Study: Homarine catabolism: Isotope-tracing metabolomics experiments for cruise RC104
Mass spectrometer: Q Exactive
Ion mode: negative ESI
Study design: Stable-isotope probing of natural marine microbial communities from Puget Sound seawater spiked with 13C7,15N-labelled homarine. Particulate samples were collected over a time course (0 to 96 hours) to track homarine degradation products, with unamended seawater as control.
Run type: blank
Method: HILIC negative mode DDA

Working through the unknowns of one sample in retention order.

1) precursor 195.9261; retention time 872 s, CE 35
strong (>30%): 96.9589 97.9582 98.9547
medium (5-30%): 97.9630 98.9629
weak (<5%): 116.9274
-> Likely inorganic or metal-containing ion. Confidence 0.80.

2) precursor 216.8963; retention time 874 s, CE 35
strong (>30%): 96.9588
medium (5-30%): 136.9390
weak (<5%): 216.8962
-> Likely inorganic or metal-containing ion. Confidence 0.80. The spectrum may be mixed.

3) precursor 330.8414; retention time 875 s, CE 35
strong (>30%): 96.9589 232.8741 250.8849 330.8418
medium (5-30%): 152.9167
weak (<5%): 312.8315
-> Likely inorganic or metal-containing ion. Confidence 0.80.

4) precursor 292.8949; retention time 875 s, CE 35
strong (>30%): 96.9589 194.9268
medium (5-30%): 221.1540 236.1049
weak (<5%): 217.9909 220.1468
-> Likely inorganic or metal-containing ion. Confidence 0.80.

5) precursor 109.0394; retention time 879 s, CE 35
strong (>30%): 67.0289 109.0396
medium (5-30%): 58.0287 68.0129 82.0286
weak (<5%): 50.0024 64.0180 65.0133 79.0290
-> Losses from the precursor: HCN to 82.0286, C2H2O to 67.0289.

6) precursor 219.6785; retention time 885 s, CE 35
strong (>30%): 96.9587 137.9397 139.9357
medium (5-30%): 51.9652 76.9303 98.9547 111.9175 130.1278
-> Likely inorganic or metal-containing ion. Confidence 0.65. The spectrum may be mixed.

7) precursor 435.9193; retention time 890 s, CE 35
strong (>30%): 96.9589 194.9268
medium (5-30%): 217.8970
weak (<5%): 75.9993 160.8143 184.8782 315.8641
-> Likely inorganic or metal-containing ion. A better scan would help confirm this. Confidence 0.78.

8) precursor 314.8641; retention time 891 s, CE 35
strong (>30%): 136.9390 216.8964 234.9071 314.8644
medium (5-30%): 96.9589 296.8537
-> Likely inorganic or metal-containing ion. Confidence 0.80.
